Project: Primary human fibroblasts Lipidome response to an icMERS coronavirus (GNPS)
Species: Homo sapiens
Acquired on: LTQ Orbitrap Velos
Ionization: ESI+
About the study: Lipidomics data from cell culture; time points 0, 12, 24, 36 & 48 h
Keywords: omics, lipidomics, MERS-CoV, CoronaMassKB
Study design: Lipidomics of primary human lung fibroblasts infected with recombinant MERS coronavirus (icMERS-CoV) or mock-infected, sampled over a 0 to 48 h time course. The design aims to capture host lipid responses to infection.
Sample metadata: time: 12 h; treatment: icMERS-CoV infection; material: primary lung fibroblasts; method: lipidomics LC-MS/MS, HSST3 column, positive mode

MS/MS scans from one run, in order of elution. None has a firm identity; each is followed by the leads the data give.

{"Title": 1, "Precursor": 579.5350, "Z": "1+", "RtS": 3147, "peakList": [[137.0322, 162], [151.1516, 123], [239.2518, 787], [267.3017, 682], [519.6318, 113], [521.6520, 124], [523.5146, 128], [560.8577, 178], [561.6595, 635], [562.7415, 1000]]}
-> Composition C37H71O4+; not identified further. This scan alone may not settle the call.

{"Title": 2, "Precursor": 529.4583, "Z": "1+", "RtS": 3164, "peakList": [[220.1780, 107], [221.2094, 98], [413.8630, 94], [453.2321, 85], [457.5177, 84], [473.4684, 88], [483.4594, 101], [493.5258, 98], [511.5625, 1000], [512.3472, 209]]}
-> Tentative composition C30H61N2O5+. This ion alone may not settle the call.

{"Title": 3, "Precursor": 493.3872, "Z": "1+", "RtS": 3175, "peakList": [[95.0857, 8], [109.1014, 9], [123.1172, 8], [223.1310, 14], [269.1364, 127], [381.1355, 10], [381.2622, 726, "C20H38NaO5+"], [437.1884, 24], [493.3872, 1000, "precursor"]]}
-> Ion C28H54NaO5+, likely [M+Na]+ of C28H54O5; structure open. (p = 0.82).
Chance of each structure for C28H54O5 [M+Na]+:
2-ethylhexyl 6-[6-(2-ethylhexoxy)-6-oxohexoxy]hexanoate, CCCCC(CC)COC(=O)CCCCCOCCCCCC(=O)OCC(CC)CCCC, p=21%
CCCCC(CC)COC(=O)CC(OCC(CC)CCCC)C(=O)OCC(CC)CCCC (in silico), p=3%
something else, p=76%

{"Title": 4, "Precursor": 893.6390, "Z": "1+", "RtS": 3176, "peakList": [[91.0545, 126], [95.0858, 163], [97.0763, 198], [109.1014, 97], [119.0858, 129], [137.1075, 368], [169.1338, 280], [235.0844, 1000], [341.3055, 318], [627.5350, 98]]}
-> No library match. Formula: undetermined. By mass alone: 137.1075 C8H13N2+, 119.0858 C9H11+, 109.1014 C8H13+, 97.0763 C5H9N2+, 95.0858 C7H11+, 91.0545 C7H7+.

{"Title": 5, "Precursor": 279.1598, "Z": "1+", "RtS": 3213, "peakList": [[90.0155, 11], [95.0861, 17], [109.1014, 23], [121.1019, 16], [123.1170, 20], [137.0955, 15], [149.0236, 1000, "C8H5O3+"], [261.0913, 14], [261.2221, 18]]}
-> [M+H]+ of C16H22O4; a weak lead is Dibutyl phthalate, CCCCOC(=O)c1ccccc1C(=O)OCCCC or something close to it. (p = 0.52).
Chance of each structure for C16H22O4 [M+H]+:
Dibutyl phthalate, CCCCOC(=O)c1ccccc1C(=O)OCCCC, p=52%
Diisobutyl phthalate, CC(C)COC(=O)c1ccccc1C(=O)OCC(C)C, p=7%
MEHP, CCCCC(CC)COC(=O)c1ccccc1C(=O)O, p=5%
something else, p=36%

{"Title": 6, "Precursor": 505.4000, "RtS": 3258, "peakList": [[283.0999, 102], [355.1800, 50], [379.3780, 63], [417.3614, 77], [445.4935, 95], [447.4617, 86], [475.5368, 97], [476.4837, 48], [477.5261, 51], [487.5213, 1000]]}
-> Tentative composition C30H53N2O4+. This scan alone may not settle the call. Much of the strong signal is not assigned to this ion.

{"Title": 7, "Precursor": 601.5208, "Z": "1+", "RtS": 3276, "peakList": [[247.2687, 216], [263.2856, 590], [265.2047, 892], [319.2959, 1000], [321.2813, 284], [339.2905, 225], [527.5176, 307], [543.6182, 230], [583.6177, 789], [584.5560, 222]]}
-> Tentative composition C39H69O4+.

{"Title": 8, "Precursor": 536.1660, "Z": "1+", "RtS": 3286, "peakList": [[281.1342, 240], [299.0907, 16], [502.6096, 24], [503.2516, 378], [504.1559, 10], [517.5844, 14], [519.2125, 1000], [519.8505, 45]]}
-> Likely siloxane background ion. This scan alone may not settle the call. (p = 0.93)

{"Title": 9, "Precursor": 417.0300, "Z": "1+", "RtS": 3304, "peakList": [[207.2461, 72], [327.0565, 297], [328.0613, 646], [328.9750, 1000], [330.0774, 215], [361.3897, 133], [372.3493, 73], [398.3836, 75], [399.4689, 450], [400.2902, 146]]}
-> Likely inorganic or metal-containing ion. This scan alone may not settle the call. (p = 0.77)

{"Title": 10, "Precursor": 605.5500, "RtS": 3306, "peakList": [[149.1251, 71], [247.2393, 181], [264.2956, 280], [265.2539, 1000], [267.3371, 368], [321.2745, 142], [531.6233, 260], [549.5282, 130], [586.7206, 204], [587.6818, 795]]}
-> Tentative composition C39H73O4+.

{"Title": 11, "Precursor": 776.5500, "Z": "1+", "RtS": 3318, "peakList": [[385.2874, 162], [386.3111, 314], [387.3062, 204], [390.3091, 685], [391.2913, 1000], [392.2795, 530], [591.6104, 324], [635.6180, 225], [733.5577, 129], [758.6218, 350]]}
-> Tentative composition C45H77NO7P+. What was isolated is the M+2 isotope of that ion.

{"Title": 12, "Precursor": 794.6035, "Z": "1+", "RtS": 3330, "peakList": [[184.0136, 1000], [184.9287, 54], [186.0464, 11], [283.2929, 13], [508.4796, 12], [611.5820, 70, "C42H75O2+"], [652.8257, 13], [653.6373, 115], [735.5562, 303], [736.5121, 12]]}
-> Tentative composition C46H85NO7P+. This scan alone may not settle the call. (p = 0.75)

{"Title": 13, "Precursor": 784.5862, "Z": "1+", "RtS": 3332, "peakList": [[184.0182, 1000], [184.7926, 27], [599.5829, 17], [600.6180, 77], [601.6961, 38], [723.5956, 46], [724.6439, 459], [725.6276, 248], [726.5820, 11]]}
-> Tentative composition C44H83NO8P+. Much of the strong signal is not assigned to this ion.

{"Title": 14, "Precursor": 750.5453, "Z": "1+", "RtS": 3347, "peakList": [[266.3315, 31], [361.3604, 216], [364.3230, 1000, "C23H42NO2+"], [365.0149, 61], [387.3714, 483], [390.3337, 885], [390.9435, 47], [510.3517, 13], [609.6175, 60], [732.6620, 312]]}
-> Composition C43H77NO7P+; not identified further. This scan alone may not settle the call. (p = 0.98)

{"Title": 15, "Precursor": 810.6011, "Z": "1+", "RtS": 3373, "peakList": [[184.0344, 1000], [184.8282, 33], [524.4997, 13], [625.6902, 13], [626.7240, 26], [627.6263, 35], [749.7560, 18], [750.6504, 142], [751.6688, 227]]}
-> Tentative composition C46H85NO8P+. This scan alone may not settle the call.

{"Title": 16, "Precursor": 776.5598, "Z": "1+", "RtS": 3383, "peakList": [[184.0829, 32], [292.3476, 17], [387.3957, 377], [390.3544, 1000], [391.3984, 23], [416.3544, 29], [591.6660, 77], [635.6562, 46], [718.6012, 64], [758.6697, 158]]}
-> Composition C45H79NO7P+; not identified further. This scan alone may not settle the call.

{"Title": 17, "Precursor": 537.5400, "RtS": 3433, "peakList": [[254.2483, 46, "C16H32NO+"], [271.2749, 37], [281.2958, 437, "C18H37N2+"], [282.2798, 1000, "C18H36NO+"], [299.3062, 885, "C18H39N2O+"], [309.3266, 19], [310.3112, 46, "C20H40NO+"], [327.3378, 40, "C20H43N2O+"], [519.5255, 21], [537.5357, 133, "precursor"]]}
-> Ion C34H69N2O2+, likely [M+H]+ of C34H68N2O2; structure open. (p = 0.99).
Chance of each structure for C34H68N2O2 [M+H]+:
N-[2-(hexadecanoylamino)ethyl]hexadecanamide, CCCCCCCCCCCCCCCC(=O)NCCNC(=O)CCCCCCCCCCCCCCC, p=30%
CCCCCCCCCCCCCCCCCC(=O)NCCNC(=O)CCCCCCCCCCCCC (in silico), p=4%
something else, p=66%

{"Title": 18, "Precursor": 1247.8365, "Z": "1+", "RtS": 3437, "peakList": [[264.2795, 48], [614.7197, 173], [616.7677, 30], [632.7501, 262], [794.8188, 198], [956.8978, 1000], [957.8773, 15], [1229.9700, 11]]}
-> Ion C65H119N2O20+, likely [M+H-H2O]+ of C65H120N2O21; structure open. This scan alone may not settle the call. (p = 0.88).
Chance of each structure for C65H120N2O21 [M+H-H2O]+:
GM3 d18:1/24:0, CCCCCCCCCCCCCC=CC(O)C(COC1OC(CO)C(OC2OC(CO)C(O)C(OC3(C(=O)O)CC(O)C(NC(C)=O)C(C(O)C(O)CO)O3)C2O)C(O)C1O)NC(=O)CCCCCCCCCCCCCCCCCCCCCCC, p=43%
something else, p=57%

{"Title": 19, "Precursor": 782.5652, "Z": "1+", "RtS": 3452, "peakList": [[183.9993, 152], [577.6571, 12], [599.6079, 167, "C40H80NaO+"], [627.6404, 41], [641.6555, 803], [642.3965, 26], [723.5521, 1000], [724.6943, 22], [739.5914, 29]]}
-> Composition C42H82NNaO8P+; not identified further. Likely class: Glycerophospholipids. This scan alone may not settle the call. (p = 0.93)

{"Title": 20, "Precursor": 778.5600, "Z": "1+", "RtS": 3460, "peakList": [[385.3084, 197, "C26H41O2+"], [386.3165, 346], [387.3259, 213, "C26H43O2+"], [389.3494, 219], [390.3175, 586], [392.3399, 716, "C21H46NO5+"], [393.3354, 1000, "C25H45O3+"], [394.3267, 479], [759.6936, 73], [760.6661, 448]]}
-> Tentative composition C41H81NO10P+. (p = 0.51)

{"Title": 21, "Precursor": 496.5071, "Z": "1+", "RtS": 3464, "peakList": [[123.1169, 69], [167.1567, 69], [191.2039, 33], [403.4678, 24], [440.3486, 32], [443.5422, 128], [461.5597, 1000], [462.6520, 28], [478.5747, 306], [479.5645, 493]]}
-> Likely inorganic or metal-containing ion. This scan alone may not settle the call. (p = 0.72)

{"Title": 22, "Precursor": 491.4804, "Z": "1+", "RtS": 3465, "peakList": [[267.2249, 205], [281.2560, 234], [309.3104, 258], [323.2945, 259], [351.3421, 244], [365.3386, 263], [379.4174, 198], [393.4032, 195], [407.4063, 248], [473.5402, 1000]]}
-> Tentative composition C33H63O2+. This scan alone may not settle the call. Much of the strong signal is not assigned to this ion.

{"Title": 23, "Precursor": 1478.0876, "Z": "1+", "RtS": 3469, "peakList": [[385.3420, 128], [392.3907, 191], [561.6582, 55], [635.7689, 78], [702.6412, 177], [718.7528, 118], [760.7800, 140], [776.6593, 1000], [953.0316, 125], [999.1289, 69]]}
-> Composition C82H156N2NaO14P2+; not identified further. This ion alone may not settle the call. Much of the strong signal is not assigned to this ion.

{"Title": 24, "Precursor": 279.1585, "Z": "1+", "RtS": 3470, "peakList": [[93.9320, 10], [95.0858, 26], [106.9059, 15], [121.1021, 18], [137.0976, 17], [149.0235, 1000, "C8H5O3+"], [270.1226, 12]]}
-> [M+H]+ of C16H22O4; a weak lead is Dibutyl phthalate, CCCCOC(=O)c1ccccc1C(=O)OCCCC or something close to it. (p = 0.52).
Chance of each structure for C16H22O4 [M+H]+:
Dibutyl phthalate, CCCCOC(=O)c1ccccc1C(=O)OCCCC, p=52%
Diisobutyl phthalate, CC(C)COC(=O)c1ccccc1C(=O)OCC(C)C, p=7%
MEHP, CCCCC(CC)COC(=O)c1ccccc1C(=O)O, p=5%
something else, p=36%

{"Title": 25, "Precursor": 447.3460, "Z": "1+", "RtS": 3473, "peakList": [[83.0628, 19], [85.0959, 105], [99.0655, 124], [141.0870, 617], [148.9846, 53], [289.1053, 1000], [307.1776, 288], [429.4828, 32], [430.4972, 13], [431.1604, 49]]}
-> Tentative composition C28H47O4+. This scan alone may not settle the call. Much of the strong signal is not assigned to this ion.

{"Title": 26, "Precursor": 561.5247, "Z": "1+", "RtS": 3479, "peakList": [[93.0701, 383, "C7H9+"], [95.0858, 1000, "C7H11+"], [97.1014, 366, "C7H13+"], [107.0857, 290, "C8H11+"], [109.1014, 691, "C8H13+"], [121.1013, 584, "C9H13+"], [123.1170, 385, "C9H15+"], [135.1170, 430, "C10H15+"], [262.2533, 344], [279.2685, 479, "C19H35O+"]]}
-> Ion C37H69O3+, likely [M+H]+ of C37H68O3; structure open. (p = 0.79)

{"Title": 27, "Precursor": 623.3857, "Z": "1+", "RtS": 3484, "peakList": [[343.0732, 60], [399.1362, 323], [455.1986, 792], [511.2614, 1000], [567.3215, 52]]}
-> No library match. Ranked ion formulas (unconfirmed): C45H51O2+ (score 0.09, explains 100%).

{"Title": 28, "Precursor": 607.3892, "Z": "1+", "RtS": 3496, "peakList": [[383.1410, 51, "C22H24O4P+"], [439.2040, 342, "C26H32O4P+"], [495.2659, 1000, "C30H40O4P+"], [551.3292, 188, "C34H48O4P+"], [607.3909, 11, "precursor"]]}
-> Ion C38H56O4P+, likely [M+H]+ of C38H55O4P; structure open. This scan alone may not settle the call. (p = 0.80).
Chance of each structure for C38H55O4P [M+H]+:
CC(C)(C)c1ccc(OP(=O)(Oc2ccc(C(C)(C)C)cc2C(C)(C)C)Oc2ccc(C(C)(C)C)cc2C(C)(C)C)cc1 (in silico), p=11%
(2-tert-butylphenyl) bis(2,4-ditert-butylphenyl) phosphate, CC(C)(C)c1ccc(OP(=O)(Oc2ccccc2C(C)(C)C)Oc2ccc(C(C)(C)C)cc2C(C)(C)C)c(C(C)(C)C)c1, p=3%
something else, p=86%

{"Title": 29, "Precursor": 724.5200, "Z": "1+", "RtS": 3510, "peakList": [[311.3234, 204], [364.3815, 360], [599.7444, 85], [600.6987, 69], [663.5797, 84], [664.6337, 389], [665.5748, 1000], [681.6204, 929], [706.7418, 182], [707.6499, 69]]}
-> Tentative composition C39H76NNaO7P+. This ion alone may not settle the call. Much of the strong signal is not assigned to this ion.

{"Title": 30, "Precursor": 383.1413, "Z": "1+", "RtS": 3515, "peakList": [[327.0795, 1000, "C18H16O4P+"], [328.0831, 132], [383.1421, 363, "precursor"]]}
-> Ion C22H24O4P+, likely [M+H]+ of C22H23O4P; structure open. This scan alone may not settle the call. (p = 0.88).
Chance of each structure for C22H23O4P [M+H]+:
(2-tert-butylphenyl) diphenyl phosphate, CC(C)(C)c1ccccc1OP(=O)(Oc1ccccc1)Oc1ccccc1, p=25%
(4-tert-butylphenyl) diphenyl phosphate, CC(C)(C)c1ccc(OP(=O)(Oc2ccccc2)Oc2ccccc2)cc1, p=18%
something else, p=57%
